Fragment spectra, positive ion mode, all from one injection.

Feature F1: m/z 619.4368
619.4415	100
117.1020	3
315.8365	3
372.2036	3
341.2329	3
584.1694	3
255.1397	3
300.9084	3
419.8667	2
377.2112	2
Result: Best ion formula, uncertain: C31H64NaO10+. This ion alone may not settle the call. Retention time: 417 s.

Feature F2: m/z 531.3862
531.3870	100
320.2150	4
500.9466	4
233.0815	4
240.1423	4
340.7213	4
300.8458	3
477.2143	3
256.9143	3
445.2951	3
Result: Best ion formula, uncertain: C27H56NaO8+. This ion alone may not settle the call. Retention time: 418 s.

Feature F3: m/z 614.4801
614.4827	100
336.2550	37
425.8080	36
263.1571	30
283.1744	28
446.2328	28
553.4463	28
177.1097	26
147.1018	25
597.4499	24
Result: The ion is C31H68NO10+. This scan alone may not settle the call. Much of the strong signal is not assigned to this ion. Retention time: 418 s.

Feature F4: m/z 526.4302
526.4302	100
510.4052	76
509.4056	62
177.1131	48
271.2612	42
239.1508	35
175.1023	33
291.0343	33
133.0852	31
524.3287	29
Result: Best ion formula, uncertain: C27H60NO8+. This scan alone may not settle the call. Retention time: 419 s.

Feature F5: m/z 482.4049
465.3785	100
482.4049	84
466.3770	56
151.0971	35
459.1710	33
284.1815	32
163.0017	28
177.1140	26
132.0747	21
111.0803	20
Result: The ion is C25H56NO7+. This scan alone may not settle the call. Retention time: 420 s.

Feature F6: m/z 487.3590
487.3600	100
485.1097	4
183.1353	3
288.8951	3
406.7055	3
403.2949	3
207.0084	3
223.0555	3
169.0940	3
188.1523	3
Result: The ion is C25H52NaO7+. This ion alone may not settle the call. Retention time: 422 s.

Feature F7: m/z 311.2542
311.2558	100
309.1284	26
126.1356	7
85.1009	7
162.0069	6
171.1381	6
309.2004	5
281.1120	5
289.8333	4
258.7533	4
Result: The ion is C17H36NaO3+. This ion alone may not settle the call. Retention time: 426 s.

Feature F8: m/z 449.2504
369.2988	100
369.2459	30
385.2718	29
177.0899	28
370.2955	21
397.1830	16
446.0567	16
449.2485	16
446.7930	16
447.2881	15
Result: The ion is C20H42NaO7S+. This scan alone may not settle the call. Retention time: 427 s.

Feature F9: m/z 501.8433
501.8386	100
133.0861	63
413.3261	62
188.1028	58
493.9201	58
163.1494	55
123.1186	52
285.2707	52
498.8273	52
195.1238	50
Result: By mass alone: 163.1494 C12H19+, 123.1186 C9H15+. Retention time: 430 s.

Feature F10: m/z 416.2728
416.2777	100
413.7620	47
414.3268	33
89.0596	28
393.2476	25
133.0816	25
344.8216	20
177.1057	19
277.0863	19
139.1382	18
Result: By mass alone: 89.0596 C4H9O2+. Often a marker: 89.0596 (polyethylene glycol unit); isomers are possible. Retention time: 432 s.

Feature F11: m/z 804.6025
804.6049	100	precursor
133.0872	33	C6H13O3+
787.5859	20	C40H83O14+
177.1119	17	C8H17O4+
285.2708	14
175.0839	12
245.2241	12	C18H29+
293.1721	11	C17H25O4+
197.2261	11	C14H29+
221.1381	10	C10H21O5+
Result: Best ion formula, uncertain: C40H86NO14+. This ion alone may not settle the call. Confidence 0.70. Retention time: 432 s.

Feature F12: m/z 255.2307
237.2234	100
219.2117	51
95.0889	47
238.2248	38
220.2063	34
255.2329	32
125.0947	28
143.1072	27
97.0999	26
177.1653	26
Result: The ion is C16H31O2+. Retention time: 433 s.

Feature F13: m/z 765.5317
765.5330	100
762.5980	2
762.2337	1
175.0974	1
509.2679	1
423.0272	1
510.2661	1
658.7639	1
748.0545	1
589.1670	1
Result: Best ion formula, uncertain: C38H78NaO13+. This ion alone may not settle the call. Retention time: 435 s.

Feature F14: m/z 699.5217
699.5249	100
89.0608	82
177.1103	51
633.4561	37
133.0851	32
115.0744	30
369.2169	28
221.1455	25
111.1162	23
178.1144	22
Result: Best ion formula, uncertain: C36H75O12+. This scan alone may not settle the call. Retention time: 435 s.

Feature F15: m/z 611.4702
611.4735	100	precursor
89.0596	65	C4H9O2+
177.1145	57
285.2776	52	C18H37O2+
117.0891	51
133.0850	45	C6H13O3+
415.2577	37	C18H39O10+
221.1323	26	C17H17+
329.3045	22	C20H41O3+
415.2237	17
Result: Best ion formula, uncertain: C32H67O10+. Confidence 0.58. Retention time: 437 s.
Possible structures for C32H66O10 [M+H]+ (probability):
CCCCCCCCCCCCCCOCCOCCOCCOCCOCCOCCOCCOCCOCCO: 23%
CCCCCCCCCCCCOCCCCOCCOCCOCCOCCOCCOCCOCCOCCO: 7%
CCCCCCCCCCCCOCCC(C)OCCOCCOCCOCCOCCOCCOCCOCCO: 6%
CCCCCCCCCCCCOCC(C)OCC(C)OCCOCCOCCOCCOCCOCCOCCO: 5%
CC(C)(C)OCCCCCCCCCCCCOCCOCCOCCOCCOCCOCCOCCOCCO: 3%
not listed: 56%

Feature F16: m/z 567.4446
567.4465	100	precursor
177.1103	60	C8H17O4+
133.0864	49	C6H13O3+
285.2793	31	C18H37O2+
221.1407	27	C10H21O5+
371.2263	23	C16H35O9+
283.1783	18	C12H27O7+
241.2456	17
286.2863	14
329.3022	14	C20H41O3+
Result: Best ion formula, uncertain: C30H63O9+. Confidence 0.62. Retention time: 438 s.
Possible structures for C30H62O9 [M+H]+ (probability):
CCCCCCCCCCCCCCOCCOCCOCCOCCOCCOCCOCCOCCO: 44%
CC(C)(C)OCCCCCCCCCCCCOCCOCCOCCOCCOCCOCCOCCO: 4%
not listed: 52%

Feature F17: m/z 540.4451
540.4454	100	precursor
523.4224	54	C28H59O8+
133.0865	19
327.1978	15	C14H31O8+
524.4201	14	C27H58NO8+
177.1133	13
89.0596	11
457.3514	11
197.2228	8
524.3668	7
Result: Best ion formula, uncertain: C28H62NO8+. Confidence 0.58. Retention time: 441 s.

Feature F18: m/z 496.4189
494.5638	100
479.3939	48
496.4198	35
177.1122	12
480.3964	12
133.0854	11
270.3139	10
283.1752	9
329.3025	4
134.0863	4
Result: C26H58NO7+; most likely C26H54O7 as [M+NH4]+. No structure assigned. Retention time: 441 s.

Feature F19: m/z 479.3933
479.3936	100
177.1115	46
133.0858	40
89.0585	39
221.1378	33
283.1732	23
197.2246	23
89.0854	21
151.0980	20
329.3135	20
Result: Best ion formula, uncertain: C26H55O7+. Retention time: 441 s.

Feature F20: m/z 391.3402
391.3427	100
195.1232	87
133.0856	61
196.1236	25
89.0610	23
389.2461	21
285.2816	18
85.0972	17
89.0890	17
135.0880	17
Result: C22H47O5+; most likely C22H46O5 as [M+H]+. No structure assigned. Retention time: 443 s.

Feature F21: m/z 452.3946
435.3679	100	C24H51O6+
436.3754	46
89.0598	19
239.1473	18	C10H23O6+
140.9720	13
285.2862	13
303.2242	11
177.1096	10
133.0853	10
221.1324	9
Result: C24H54NO6+; most likely C24H50O6 as [M+NH4]+. No structure assigned. Likely class: Organooxygen compounds. This scan alone may not settle the call. Confidence 0.92. Retention time: 443 s.
Possible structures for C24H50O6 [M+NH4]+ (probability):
CCCCCCCCCCCCCCOCCOCCOCCOCCOCCO: 47%
not listed: 53%

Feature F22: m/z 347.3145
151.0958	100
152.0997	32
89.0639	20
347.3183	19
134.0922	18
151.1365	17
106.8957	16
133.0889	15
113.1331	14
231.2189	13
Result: [M+H]+ of C20H42O4; a weak lead is 2-[2-(2-tetradecoxyethoxy)ethoxy]ethanol, CCCCCCCCCCCCCCOCCOCCOCCO or something close to it. Much of the strong signal is not assigned to this ion. Retention time: 444 s.

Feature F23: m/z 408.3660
391.3410	100	C22H47O5+
392.3439	24
133.0854	22
391.3024	16
195.1176	15
89.0604	15
197.2252	15	C14H29+
327.8112	14
342.9602	13
367.1873	13
Result: Best ion formula, uncertain: C22H50NO5+. This ion alone may not settle the call. Confidence 0.59. Retention time: 445 s.

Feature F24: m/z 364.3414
347.3163	100	C20H43O4+
151.0959	75	C6H15O4+
89.0589	44
99.1056	31
152.1000	27
197.2186	25
348.3141	25	C19H42NO4+
316.8813	23
349.3925	22
293.0970	21
Result: Best ion formula, uncertain: C20H46NO4+. This ion alone may not settle the call. Confidence 0.77. Retention time: 445 s.

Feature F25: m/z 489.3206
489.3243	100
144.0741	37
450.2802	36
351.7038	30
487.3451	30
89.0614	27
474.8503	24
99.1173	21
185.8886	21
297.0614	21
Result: By mass alone: 99.1173 C7H15+, 89.0614 C4H9O2+. Often a marker: 89.0614 (polyethylene glycol unit); isomers are possible. Retention time: 449 s.

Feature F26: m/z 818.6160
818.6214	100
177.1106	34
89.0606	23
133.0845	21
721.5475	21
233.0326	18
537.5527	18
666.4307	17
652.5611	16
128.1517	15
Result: By mass alone: 89.0606 C4H9O2+. Often a marker: 89.0606 (polyethylene glycol unit); isomers are possible. Retention time: 452 s.

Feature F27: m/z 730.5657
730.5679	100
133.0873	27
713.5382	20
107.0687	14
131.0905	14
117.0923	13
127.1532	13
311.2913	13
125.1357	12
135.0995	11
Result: Best ion formula, uncertain: C37H80NO12+. This scan alone may not settle the call. Retention time: 455 s.

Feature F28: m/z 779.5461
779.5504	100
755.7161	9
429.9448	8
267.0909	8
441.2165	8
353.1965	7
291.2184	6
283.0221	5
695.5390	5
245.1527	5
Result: Best ion formula, uncertain: C39H80NaO13+. This ion alone may not settle the call. Retention time: 455 s.

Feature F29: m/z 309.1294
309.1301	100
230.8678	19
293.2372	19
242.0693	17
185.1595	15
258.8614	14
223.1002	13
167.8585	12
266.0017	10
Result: Best ion formula, uncertain: C14H22NaO6+. This ion alone may not settle the call. Retention time: 455 s.

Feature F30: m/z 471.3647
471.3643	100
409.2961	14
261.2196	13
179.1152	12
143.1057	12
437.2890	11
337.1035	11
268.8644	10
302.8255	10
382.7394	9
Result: Best ion formula, uncertain: C25H52NaO6+. This ion alone may not settle the call. Retention time: 455 s.

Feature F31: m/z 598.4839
598.4907	100	precursor
581.4641	62	C31H65O9+
177.1146	24
133.0856	22
582.4666	20
141.1636	17	C10H21+
371.2278	14	C16H35O9+
117.0891	13
283.1736	10	C12H27O7+
90.0654	8
Result: Best ion formula, uncertain: C31H68NO9+. This scan alone may not settle the call. Confidence 0.77. Retention time: 456 s.

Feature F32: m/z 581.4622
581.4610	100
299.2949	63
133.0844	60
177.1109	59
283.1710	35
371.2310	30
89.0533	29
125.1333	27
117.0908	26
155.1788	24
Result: The ion is C31H65O9+. This scan alone may not settle the call. Retention time: 458 s.

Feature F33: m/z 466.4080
449.3832	100	C25H53O6+
239.1463	52	C10H23O6+
450.3832	37	C24H52NO6+
133.0848	24
466.4077	14	precursor
90.9785	13
451.3902	13
450.3276	11
177.0102	10
299.2884	9
Result: Best ion formula, uncertain: C25H56NO6+. This ion alone may not settle the call. Confidence 0.89. Retention time: 462 s.

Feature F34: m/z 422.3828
405.3542	100	C23H49O5+
195.1229	28	C8H19O5+
406.3593	28
363.0848	15
360.8380	14
133.0889	13
231.2518	12
182.8952	10
173.1341	10	C13H17+
196.1293	9
Result: Best ion formula, uncertain: C23H52NO5+. This scan alone may not settle the call. Confidence 0.72. Retention time: 463 s.
Possible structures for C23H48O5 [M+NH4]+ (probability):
2-[2-[2-(2-pentadecoxyethoxy)ethoxy]ethoxy]ethanol, CCCCCCCCCCCCCCCOCCOCCOCCOCCO: 24%
not listed: 76%

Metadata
Source: Homo sapiens
Acquired on: maXis
Preparation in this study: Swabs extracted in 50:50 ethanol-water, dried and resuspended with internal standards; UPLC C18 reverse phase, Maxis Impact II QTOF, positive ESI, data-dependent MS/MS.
Time: Week 6
Clinical group: healthy
Method: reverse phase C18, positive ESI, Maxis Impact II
Material: skin swab, lower back
Project: Lululemon clothes study
